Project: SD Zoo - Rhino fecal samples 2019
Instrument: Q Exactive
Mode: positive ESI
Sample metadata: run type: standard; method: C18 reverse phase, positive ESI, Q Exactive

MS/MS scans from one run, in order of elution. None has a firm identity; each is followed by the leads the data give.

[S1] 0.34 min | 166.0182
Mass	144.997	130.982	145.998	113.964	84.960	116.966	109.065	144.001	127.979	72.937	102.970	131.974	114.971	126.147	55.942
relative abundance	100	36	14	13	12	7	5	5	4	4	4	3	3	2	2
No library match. Formula: undetermined. Losses from the precursor: H2O + NH3 to 130.982.

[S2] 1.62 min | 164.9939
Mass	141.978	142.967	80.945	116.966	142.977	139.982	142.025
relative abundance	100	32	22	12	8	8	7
Reads as inorganic or metal-containing ion. Estimated probability 0.80.

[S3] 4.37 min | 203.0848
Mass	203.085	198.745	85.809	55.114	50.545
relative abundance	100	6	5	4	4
Tentative composition C16H11+. Possibly formed in the source.

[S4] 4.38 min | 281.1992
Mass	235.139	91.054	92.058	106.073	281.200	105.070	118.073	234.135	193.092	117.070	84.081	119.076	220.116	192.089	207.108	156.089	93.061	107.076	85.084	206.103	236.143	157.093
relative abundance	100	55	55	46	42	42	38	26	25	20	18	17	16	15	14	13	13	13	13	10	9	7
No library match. Formula: undetermined.

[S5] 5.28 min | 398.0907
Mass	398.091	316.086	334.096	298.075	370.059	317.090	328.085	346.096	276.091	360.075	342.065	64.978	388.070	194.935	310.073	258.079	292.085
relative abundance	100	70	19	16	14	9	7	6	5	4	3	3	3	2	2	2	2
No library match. Formula candidates: C17H20NO8S+, score 0.87. Under C17H20NO8S+: fragments: 370.059 C15H16NO8S+, 360.075 C14H18NO8S+, 342.065 C14H16NO7S+, 328.085 C14H18NO6S+, 316.086 C13H18NO6S+, 298.075 C13H16NO5S+. Losses from the precursor: C2H4 to 370.059.

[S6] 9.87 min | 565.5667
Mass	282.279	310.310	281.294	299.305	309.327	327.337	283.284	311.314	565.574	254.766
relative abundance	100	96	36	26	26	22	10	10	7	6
[M+H]+ of C36H72N2O2; probably N-[2-(hexadecanoylamino)ethyl]octadecanamide, CCCCCCCCCCCCCCCCCC(=O)NCCNC(=O)CCCCCCCCCCCCCCC or a near isomer. Estimated probability 0.73.
Candidates for C36H72N2O2 [M+H]+, with the chance of each: N-[2-(hexadecanoylamino)ethyl]octadecanamide, CCCCCCCCCCCCCCCCCC(=O)NCCNC(=O)CCCCCCCCCCCCCCC 73% | not listed 27%
Peak assignments: 282.279: C18H36NO+ | 299.305: C18H39N2O+ | 309.327: C20H41N2+ | 310.310: C20H40NO+ | 327.337: C20H43N2O+
